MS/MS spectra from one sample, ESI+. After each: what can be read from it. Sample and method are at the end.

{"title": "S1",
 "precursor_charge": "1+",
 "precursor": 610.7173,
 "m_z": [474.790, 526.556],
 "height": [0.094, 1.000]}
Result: Reads as inorganic or metal-containing ion. Observed at 672 s. Energy setting: 35.

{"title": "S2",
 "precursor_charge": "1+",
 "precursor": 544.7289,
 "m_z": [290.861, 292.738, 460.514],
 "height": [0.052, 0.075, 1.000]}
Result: Reads as inorganic or metal-containing ion. Observed at 674 s. Energy setting: 35.

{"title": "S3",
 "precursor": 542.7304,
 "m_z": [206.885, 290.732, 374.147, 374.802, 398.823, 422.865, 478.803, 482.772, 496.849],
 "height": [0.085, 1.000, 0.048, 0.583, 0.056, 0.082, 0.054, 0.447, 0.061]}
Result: Reads as inorganic or metal-containing ion. Observed at 670 s. Energy setting: 35.

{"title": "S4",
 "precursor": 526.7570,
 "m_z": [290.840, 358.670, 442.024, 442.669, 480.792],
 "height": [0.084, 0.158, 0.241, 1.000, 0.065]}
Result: Reads as inorganic or metal-containing ion. Observed at 668 s. Energy setting: 35.

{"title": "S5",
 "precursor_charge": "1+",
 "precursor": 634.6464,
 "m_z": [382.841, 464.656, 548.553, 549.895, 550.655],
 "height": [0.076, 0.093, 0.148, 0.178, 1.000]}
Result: Reads as inorganic or metal-containing ion. Observed at 662 s. Energy setting: 35.

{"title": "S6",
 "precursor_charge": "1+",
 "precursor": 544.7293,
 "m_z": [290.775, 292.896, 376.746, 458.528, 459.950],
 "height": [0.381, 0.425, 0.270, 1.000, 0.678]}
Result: Reads as inorganic or metal-containing ion. Observed at 642 s. Energy setting: 35.

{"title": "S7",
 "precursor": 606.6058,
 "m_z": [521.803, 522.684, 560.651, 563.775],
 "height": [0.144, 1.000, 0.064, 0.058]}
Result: Reads as inorganic or metal-containing ion. Observed at 658 s. Energy setting: 35.

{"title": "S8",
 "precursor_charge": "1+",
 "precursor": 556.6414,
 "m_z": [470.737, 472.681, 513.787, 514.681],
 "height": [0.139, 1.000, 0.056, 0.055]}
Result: Reads as inorganic or metal-containing ion. Observed at 657 s. Energy setting: 35.

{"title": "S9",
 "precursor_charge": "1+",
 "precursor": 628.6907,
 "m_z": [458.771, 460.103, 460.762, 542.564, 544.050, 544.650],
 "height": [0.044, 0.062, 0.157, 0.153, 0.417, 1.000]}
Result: Reads as inorganic or metal-containing ion. Observed at 640 s. Energy setting: 35.

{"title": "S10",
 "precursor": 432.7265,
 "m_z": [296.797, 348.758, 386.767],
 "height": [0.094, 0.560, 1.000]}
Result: Reads as inorganic or metal-containing ion. Observed at 657 s. Energy setting: 35.

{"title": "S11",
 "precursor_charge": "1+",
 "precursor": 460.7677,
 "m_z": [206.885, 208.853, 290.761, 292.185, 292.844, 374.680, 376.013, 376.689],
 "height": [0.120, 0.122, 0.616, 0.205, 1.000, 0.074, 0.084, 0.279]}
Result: Reads as inorganic or metal-containing ion. Observed at 665 s. Energy setting: 35.

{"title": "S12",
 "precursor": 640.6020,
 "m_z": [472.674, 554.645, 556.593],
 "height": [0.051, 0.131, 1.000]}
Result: Reads as inorganic or metal-containing ion. Observed at 657 s. Energy setting: 35.

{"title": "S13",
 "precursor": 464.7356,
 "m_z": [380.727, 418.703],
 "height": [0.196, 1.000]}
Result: Reads as inorganic or metal-containing ion. This scan alone may not settle the call. Observed at 677 s. Energy setting: 35.

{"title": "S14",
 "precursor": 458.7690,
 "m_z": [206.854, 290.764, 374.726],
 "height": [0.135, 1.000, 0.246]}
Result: Reads as inorganic or metal-containing ion. Observed at 638 s. Energy setting: 35.

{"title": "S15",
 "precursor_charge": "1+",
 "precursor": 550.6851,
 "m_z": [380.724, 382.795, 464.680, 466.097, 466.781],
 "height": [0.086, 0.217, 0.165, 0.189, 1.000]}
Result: Reads as inorganic or metal-containing ion. Observed at 663 s. Energy setting: 35.

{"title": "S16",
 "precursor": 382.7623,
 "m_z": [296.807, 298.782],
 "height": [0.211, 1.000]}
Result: Reads as inorganic or metal-containing ion. Observed at 662 s. Energy setting: 35.

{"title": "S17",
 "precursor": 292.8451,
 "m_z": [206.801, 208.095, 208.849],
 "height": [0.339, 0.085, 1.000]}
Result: Reads as inorganic or metal-containing ion. Observed at 646 s. Energy setting: 35.

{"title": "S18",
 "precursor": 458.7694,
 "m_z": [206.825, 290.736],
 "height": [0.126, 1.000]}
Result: Reads as inorganic or metal-containing ion. Observed at 669 s. Energy setting: 35.

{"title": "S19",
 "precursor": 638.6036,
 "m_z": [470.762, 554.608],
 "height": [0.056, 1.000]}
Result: Reads as inorganic or metal-containing ion. Observed at 654 s. Energy setting: 35.

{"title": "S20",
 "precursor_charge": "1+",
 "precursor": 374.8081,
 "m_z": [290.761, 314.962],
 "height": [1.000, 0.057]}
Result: Reads as inorganic or metal-containing ion. This scan alone may not settle the call. Observed at 670 s. Energy setting: 35.

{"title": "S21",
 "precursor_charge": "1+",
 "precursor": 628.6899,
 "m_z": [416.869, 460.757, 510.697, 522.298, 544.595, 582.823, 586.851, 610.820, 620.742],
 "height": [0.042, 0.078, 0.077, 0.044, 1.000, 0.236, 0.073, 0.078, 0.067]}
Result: Reads as inorganic or metal-containing ion. Observed at 676 s. Energy setting: 35.

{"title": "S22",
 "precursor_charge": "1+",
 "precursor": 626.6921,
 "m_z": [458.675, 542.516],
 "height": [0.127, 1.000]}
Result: Reads as inorganic or metal-containing ion. This scan alone may not settle the call. Observed at 673 s. Energy setting: 35.

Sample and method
Listed for the study as a whole: Petroselinum crispum, blank sample
Mass spectrometer: LTQ-FT (Thermo Fisher Scientific)
Sample metadata: cultivar: Paramount; treatment: cultivation shelf grown; tissue: shoot
Title: LC-MS analysis of parsley
